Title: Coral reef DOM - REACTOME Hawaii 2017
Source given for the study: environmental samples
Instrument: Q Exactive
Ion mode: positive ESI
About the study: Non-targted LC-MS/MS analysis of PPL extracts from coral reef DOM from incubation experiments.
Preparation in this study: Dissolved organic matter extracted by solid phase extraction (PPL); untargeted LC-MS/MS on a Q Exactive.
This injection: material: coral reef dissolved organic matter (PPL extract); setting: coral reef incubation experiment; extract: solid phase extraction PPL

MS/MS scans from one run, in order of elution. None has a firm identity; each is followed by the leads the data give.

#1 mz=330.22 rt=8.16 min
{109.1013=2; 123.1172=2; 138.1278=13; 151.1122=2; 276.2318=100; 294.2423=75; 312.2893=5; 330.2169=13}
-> Low-mass fragments fit 138.1278 C9H16N+.

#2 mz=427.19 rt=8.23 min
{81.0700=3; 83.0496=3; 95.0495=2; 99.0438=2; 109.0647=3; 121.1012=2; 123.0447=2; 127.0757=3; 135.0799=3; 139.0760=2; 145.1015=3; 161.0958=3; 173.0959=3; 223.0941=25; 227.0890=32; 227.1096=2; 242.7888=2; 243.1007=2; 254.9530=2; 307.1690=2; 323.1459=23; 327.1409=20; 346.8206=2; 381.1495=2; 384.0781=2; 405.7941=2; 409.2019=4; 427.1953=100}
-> Low-mass fragments fit 161.0958 C11H13O+, 145.1015 C11H13+, 139.0760 C8H11O2+, 127.0757 C7H11O2+, 123.0447 C7H7O2+, 121.1012 C9H13+, 109.0647 C7H9O+, 99.0438 C5H7O2+, 95.0495 C6H7O+, 83.0496 C5H7O+, 81.0700 C6H9+.

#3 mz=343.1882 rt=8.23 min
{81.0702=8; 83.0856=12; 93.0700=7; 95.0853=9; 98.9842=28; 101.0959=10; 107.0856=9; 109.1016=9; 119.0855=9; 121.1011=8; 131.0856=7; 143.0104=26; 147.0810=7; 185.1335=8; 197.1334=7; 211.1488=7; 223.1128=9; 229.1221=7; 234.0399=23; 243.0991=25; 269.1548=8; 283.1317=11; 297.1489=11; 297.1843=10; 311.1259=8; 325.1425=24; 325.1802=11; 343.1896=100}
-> Low-mass fragments fit 131.0856 C10H11+, 121.1011 C9H13+, 119.0855 C9H11+, 109.1016 C8H13+, 107.0856 C8H11+, 101.0959 C6H13O+, 95.0853 C7H11+, 93.0700 C7H9+, 83.0856 C6H11+, 81.0702 C6H9+.

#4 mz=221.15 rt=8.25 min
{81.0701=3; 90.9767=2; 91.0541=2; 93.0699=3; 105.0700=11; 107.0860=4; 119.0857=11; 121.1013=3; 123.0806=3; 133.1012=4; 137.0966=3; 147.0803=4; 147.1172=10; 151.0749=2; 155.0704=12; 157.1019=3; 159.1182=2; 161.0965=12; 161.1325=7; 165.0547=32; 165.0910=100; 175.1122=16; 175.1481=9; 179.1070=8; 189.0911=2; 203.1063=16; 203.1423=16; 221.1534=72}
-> No confident match or formula.

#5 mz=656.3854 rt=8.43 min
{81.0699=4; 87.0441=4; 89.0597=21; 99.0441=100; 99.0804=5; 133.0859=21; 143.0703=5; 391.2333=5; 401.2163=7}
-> Low-mass fragments fit 143.0703 C7H11O3+, 133.0859 C6H13O3+, 99.0441 C5H7O2+, 89.0597 C4H9O2+.

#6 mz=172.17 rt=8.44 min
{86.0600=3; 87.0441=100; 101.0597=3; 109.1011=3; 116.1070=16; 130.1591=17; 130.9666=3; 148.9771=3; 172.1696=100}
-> Low-mass fragments fit 130.1591 C8H20N+, 116.1070 C6H14NO+.

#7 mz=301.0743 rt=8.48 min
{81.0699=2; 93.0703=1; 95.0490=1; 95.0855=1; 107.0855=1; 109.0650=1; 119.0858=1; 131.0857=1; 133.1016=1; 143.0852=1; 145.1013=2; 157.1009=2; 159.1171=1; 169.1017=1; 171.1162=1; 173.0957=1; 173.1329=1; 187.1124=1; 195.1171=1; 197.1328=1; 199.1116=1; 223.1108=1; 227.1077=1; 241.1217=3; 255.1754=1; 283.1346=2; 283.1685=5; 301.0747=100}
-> Low-mass fragments fit 169.1017 C13H13+, 159.1171 C12H15+, 157.1009 C12H13+, 145.1013 C11H13+, 143.0852 C11H11+, 133.1016 C10H13+, 131.0857 C10H11+, 119.0858 C9H11+, 109.0650 C7H9O+, 107.0855 C8H11+, 95.0855 C7H11+, 95.0490 C6H7O+, 93.0703 C7H9+, 81.0699 C6H9+.

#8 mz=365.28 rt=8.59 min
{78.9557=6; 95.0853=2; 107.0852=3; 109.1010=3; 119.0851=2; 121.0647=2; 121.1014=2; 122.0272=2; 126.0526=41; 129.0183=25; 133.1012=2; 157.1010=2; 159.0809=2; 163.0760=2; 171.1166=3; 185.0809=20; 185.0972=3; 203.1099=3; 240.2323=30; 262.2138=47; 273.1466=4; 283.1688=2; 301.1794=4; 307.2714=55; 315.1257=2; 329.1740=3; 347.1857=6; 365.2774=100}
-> Low-mass fragments fit 171.1166 C13H15+, 129.0183 C5H5O4+, 109.1010 C8H13+, 107.0852 C8H11+.

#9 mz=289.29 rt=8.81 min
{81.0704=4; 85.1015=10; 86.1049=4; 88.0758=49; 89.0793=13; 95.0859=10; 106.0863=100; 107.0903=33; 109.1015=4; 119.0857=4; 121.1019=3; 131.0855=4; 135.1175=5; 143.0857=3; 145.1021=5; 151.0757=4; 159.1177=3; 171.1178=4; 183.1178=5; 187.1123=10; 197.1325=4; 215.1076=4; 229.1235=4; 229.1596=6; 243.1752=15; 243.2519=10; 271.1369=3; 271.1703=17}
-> Low-mass fragments fit 95.0859 C7H11+, 88.0758 C4H10NO+, 85.1015 C6H13+.

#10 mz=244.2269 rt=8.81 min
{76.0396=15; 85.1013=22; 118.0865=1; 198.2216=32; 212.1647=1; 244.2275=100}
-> Low-mass fragments fit 85.1013 C6H13+, 76.0396 C2H6NO2+.

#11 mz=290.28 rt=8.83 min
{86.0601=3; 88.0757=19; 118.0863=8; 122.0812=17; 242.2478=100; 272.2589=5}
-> Low-mass fragments fit 118.0863 C5H12NO2+, 88.0757 C4H10NO+.

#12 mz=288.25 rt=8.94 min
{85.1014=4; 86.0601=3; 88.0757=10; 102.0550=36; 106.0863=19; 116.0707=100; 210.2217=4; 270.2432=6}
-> Low-mass fragments fit 88.0757 C4H10NO+.

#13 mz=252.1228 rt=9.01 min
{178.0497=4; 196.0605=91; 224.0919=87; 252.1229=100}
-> Unknown.

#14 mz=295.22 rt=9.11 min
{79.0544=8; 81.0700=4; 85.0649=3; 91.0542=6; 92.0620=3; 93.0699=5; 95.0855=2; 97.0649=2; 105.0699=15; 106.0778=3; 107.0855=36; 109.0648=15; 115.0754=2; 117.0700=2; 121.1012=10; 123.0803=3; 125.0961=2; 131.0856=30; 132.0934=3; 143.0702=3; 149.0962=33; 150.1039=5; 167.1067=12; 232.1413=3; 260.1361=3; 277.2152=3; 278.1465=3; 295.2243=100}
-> Low-mass fragments fit 121.1012 C9H13+, 107.0855 C8H11+, 105.0699 C8H9+, 95.0855 C7H11+, 93.0699 C7H9+, 91.0542 C7H7+, 85.0649 C5H9O+, 81.0700 C6H9+, 79.0544 C6H7+.

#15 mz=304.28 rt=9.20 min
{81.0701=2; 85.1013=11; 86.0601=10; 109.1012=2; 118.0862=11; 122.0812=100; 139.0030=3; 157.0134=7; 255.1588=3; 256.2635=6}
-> Low-mass fragments fit 86.0601 C4H8NO+, 85.1013 C6H13+.
